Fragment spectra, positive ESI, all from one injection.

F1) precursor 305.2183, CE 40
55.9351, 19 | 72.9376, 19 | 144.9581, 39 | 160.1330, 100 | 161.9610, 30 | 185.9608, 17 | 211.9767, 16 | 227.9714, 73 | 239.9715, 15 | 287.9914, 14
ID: Not annotated. The spectrum may be mixed. Elutes at 1.8 min.

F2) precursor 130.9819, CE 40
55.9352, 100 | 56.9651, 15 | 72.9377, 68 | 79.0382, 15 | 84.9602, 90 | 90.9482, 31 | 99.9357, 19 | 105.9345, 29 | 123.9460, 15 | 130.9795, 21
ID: Likely inorganic or metal-containing ion. (p = 0.80) The spectrum may be mixed. Elutes at 1.7 min.

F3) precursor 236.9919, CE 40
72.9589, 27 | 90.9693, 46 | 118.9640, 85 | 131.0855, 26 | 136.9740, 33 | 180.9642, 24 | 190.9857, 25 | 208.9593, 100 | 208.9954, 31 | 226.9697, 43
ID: Likely inorganic or metal-containing ion. (p = 0.80) The spectrum may be mixed. Elutes at 1.7 min.

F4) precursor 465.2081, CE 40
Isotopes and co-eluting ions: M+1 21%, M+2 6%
71.0498, 14 C4H7O+ | 98.0604, 35 C5H8NO+ | 99.0444, 17 C5H7O2+ | 116.0707, 16 C5H10NO2+ | 176.0705, 11 C10H10NO2+ | 218.0811, 9 C12H12NO3+ | 235.1076, 14 C12H15N2O3+ | 250.1074, 10 C13H16NO4+ | 303.1548, 59 | 465.2076, 100 C19H33N2O11+ precursor
ID: The ion is C19H33N2O11+. (p = 1.00). Elutes at 1.7 min.

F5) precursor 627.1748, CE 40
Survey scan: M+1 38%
216.1763, 12 | 300.9659, 44 C4H6NaO14+ | 305.0867, 33 C12H17O9+ | 312.8713, 14 | 437.1273, 32 C15H26NaO13+ | 627.1741, 100 C22H36NaO19+ precursor
ID: Tentative composition C22H36NaO19+. Likely class: Organooxygen compounds. (p = 0.89). Elutes at 1.8 min.
Ranked candidates for C22H36O19 [M+Na]+: alpha-GlcpA4Me-(1->2)-Xylp-(1->4)-Xylp-(1->4)-Xylp, COC1C(C(=O)O)OC(OC2C(OC3COC(OC4COC(O)C(O)C4O)C(O)C3O)OCC(O)C2O)C(O)C1O: 29% | COC1C(C(=O)O)OC(OC2C(OC3COC(O)C(O)C3O)OCC(OC3OCC(O)C(O)C3O)C2O)C(O)C1O: 4% | something else: 67%

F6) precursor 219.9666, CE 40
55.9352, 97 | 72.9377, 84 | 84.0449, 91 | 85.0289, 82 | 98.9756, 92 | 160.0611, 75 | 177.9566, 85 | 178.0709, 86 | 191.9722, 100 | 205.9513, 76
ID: Likely iron adduct ion: FeC5H8O6+. (p = 0.91) The spectrum may be mixed. Elutes at 1.8 min.

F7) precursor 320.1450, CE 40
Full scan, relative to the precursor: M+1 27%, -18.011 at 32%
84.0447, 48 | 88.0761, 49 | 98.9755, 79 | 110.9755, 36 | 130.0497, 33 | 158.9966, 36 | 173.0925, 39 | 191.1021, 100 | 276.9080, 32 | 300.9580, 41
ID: The ion is C12H22N3O7+. A better scan would help confirm this. Much of the strong signal is not assigned to this ion. Elutes at 1.9 min.

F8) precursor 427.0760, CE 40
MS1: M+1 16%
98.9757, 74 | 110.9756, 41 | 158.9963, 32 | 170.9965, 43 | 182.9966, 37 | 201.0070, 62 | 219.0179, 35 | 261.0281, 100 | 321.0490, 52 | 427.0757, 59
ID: Likely metal adduct ion. (p = 0.58). Elutes at 1.8 min.

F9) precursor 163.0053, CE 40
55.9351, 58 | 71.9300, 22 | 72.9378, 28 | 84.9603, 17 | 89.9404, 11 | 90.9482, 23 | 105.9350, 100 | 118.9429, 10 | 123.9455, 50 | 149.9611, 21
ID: Likely inorganic or metal-containing ion. (p = 0.80) The spectrum may be mixed. Elutes at 1.9 min.

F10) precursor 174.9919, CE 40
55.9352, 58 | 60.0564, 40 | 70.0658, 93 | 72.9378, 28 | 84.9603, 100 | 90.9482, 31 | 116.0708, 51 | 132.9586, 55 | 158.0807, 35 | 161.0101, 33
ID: Unknown. The spectrum may be mixed. Elutes at 1.9 min.

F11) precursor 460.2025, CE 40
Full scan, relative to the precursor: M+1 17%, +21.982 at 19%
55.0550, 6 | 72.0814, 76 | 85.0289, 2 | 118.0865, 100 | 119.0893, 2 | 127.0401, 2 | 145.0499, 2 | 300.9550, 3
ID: Low-mass fragments fit 118.0865 C5H12NO2+, 72.0814 C4H10N+. Ranked ion formulas (unconfirmed): C17H34NO13+ (score 0.88, explains 65%). Elutes at 1.8 min.

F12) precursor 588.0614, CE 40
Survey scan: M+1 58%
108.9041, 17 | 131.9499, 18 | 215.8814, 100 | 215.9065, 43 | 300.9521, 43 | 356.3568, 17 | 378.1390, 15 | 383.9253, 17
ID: Likely inorganic or metal-containing ion. (p = 0.65). Elutes at 1.9 min.

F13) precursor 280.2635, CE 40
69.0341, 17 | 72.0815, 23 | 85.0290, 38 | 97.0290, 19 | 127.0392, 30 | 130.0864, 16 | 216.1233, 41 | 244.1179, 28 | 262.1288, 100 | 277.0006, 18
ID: Low-mass fragments fit 72.0815 C4H10N+, 69.0341 C4H5O+. The spectrum may be mixed. Elutes at 1.9 min.

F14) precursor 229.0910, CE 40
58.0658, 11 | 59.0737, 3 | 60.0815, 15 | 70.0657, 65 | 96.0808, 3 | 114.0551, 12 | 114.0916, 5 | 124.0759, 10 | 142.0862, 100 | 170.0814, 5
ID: Not annotated. The spectrum may be mixed. Elutes at 1.9 min.

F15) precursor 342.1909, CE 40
85.0288, 29 C4H5O2+ | 97.0287, 11 C5H5O2+ | 122.0715, 34 | 127.0389, 16 C6H7O3+ | 145.0498, 16 C6H9O4+ | 162.1274, 25 C11H16N+ | 180.1383, 48 C11H18NO+ | 181.0503, 12 C9H9O4+ | 216.7478, 29 | 342.1908, 100 C17H28NO6+ precursor
ID: Tentative composition C17H28NO6+. This spectrum alone may not be enough to confirm it. (p = 0.75) The spectrum may be mixed. Elutes at 1.8 min.

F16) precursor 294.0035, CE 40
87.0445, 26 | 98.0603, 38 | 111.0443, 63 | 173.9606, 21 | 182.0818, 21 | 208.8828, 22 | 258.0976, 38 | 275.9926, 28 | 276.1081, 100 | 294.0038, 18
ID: Low-mass fragments fit 87.0445 C4H7O2+. The spectrum may be mixed. Elutes at 1.9 min.

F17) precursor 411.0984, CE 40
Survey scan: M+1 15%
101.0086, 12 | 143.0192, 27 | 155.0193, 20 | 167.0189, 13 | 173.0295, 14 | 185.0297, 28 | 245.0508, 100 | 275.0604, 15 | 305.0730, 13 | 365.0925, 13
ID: Ranked ion formulas (unconfirmed): C19H20N2NaO5S+ (score 0.10, explains 88%). Elutes at 1.9 min.

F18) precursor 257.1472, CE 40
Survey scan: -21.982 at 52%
55.9350, 8 | 74.0970, 7 C4H12N+ | 86.0969, 10 C5H12N+ | 97.0290, 7 C5H5O2+ | 104.1074, 54 C5H14NO+ | 125.0001, 12 | 140.0682, 100 C5H11NNaO2+ | 184.0739, 7 | 216.1995, 11 | 257.1479, 15 C10H22N2NaO4+ precursor
ID: Tentative composition C10H22N2NaO4+. (p = 0.78). Elutes at 1.8 min.

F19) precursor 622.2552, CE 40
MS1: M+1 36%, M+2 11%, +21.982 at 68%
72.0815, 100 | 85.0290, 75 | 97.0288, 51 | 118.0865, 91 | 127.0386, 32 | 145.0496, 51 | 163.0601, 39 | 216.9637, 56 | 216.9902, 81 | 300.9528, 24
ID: Low-mass fragments fit 118.0865 C5H12NO2+, 97.0288 C5H5O2+, 85.0290 C4H5O2+, 72.0815 C4H10N+. Elutes at 1.8 min.

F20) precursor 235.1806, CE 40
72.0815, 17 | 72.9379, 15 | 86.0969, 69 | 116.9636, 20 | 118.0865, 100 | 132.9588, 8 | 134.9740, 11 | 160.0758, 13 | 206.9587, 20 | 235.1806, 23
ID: Tentative composition C14H23N2O+. A better scan would help confirm this. The spectrum may be mixed. Elutes at 1.8 min.

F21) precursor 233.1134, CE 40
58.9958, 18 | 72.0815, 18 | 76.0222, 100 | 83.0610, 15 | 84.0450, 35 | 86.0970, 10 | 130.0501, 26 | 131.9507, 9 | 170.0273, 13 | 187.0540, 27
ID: Tentative composition C9H17N2O5+. This spectrum alone may not be enough to confirm it. The spectrum may be mixed. Elutes at 1.9 min.

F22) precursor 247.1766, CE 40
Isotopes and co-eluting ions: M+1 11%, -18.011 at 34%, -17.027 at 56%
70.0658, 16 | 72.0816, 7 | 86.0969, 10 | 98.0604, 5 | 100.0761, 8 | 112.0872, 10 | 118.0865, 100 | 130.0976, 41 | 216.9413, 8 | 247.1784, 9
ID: Ranked ion formulas (unconfirmed): C10H23N4O3+ (score 0.66, explains 65%). Top candidate: [M+H]+ of C10H22N4O3. Under C10H23N4O3+: assigned ions: 130.0976 C5H12N3O+, 118.0865 C5H12NO2+, 112.0872 C5H10N3+, 100.0761 C5H10NO+, 98.0604 C5H8NO+, 86.0969 C5H12N+, 72.0816 C4H10N+, 70.0658 C4H8N+. Elutes at 1.9 min.

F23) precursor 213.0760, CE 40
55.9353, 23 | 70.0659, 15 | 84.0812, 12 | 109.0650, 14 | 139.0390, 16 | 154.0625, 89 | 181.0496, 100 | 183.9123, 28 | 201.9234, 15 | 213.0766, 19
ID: Neutral losses: CH4O to 181.0496. Low-mass fragments fit 139.0390 C7H7O3+, 109.0650 C7H9O+. The spectrum may be mixed. Elutes at 1.9 min.

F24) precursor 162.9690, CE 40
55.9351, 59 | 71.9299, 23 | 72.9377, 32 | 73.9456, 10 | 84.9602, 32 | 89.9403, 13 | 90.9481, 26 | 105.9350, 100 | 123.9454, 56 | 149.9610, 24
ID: Likely inorganic or metal-containing ion. (p = 0.80) The spectrum may be mixed. Elutes at 1.9 min.

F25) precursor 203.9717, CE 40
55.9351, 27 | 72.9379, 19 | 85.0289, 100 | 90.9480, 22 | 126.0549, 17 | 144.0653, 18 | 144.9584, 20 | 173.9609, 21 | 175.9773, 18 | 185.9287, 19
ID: Likely inorganic or metal-containing ion. (p = 0.80) The spectrum may be mixed. Elutes at 1.9 min.

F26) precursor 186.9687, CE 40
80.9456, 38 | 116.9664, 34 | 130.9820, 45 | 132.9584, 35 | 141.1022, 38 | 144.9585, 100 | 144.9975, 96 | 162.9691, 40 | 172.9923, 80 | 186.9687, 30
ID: Neutral losses: C2H2O to 144.9585. The spectrum may be mixed. Elutes at 1.8 min.

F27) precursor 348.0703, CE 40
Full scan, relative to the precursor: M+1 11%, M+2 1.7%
97.0288, 7 C5H5O2+ | 136.0616, 100 | 348.0701, 12 C10H15N5O7P+ precursor
ID: Likely adenosine 5'-monophosphate, Nc1ncnc2c1ncn2C1OC(COP(=O)(O)O)C(O)C1O (C10H14N5O7P, [M+H]+). (p = 0.79). Elutes at 1.7 min.
Ranked candidates for C10H14N5O7P [M+H]+: adenosine 5'-monophosphate, Nc1ncnc2c1ncn2C1OC(COP(=O)(O)O)C(O)C1O: 79% | 2'-Adenylic acid, Nc1ncnc2c1ncn2C1OC(CO)C(O)C1OP(=O)(O)O: 5% | 3'-AMP, Nc1ncnc2c1ncn2C1OC(CO)C(OP(=O)(O)O)C1O: 4% | 7-(5-O-phosphono-ribofuranosyl)-7H-purin-2-amine, N=c1nc2ncn(C3OC(COP(=O)(O)O)C(O)C3O)c2c[nH]1: 3% | something else: 9%

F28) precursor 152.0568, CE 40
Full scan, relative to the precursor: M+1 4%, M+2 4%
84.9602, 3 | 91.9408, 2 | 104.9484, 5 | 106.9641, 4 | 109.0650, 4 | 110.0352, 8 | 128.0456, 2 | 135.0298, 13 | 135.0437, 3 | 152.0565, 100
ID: The ion is C5H6N5O+. Elutes at 1.7 min.

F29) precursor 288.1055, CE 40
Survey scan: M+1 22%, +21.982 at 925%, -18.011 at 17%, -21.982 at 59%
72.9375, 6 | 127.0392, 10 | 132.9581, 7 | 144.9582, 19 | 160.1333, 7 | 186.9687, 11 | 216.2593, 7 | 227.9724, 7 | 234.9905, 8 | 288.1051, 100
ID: Tentative composition C10H19NNaO7+. Another ion of the same compound would help confirm this. Elutes at 1.9 min.

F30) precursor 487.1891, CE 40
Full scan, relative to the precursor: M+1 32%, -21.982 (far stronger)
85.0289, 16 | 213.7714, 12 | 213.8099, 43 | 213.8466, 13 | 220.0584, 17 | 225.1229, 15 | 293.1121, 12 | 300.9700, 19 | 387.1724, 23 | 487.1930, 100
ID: The ion is C19H32N2NaO11+. Another ion of the same compound would help confirm this. Elutes at 1.8 min.

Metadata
Organism: Triticum aestivum
Acquired on: Thermo Q Exactive HF-X Orbitrap
Sample: extract: 80% methanol; method: positive polarity, C18; strain: Zhoumai 22; material: grain; sample source: wheat grains; chromatography: Reversed phase; Thermo Hypersil GOLD C18 (100 x 2.1mm, 1.9um)
Study: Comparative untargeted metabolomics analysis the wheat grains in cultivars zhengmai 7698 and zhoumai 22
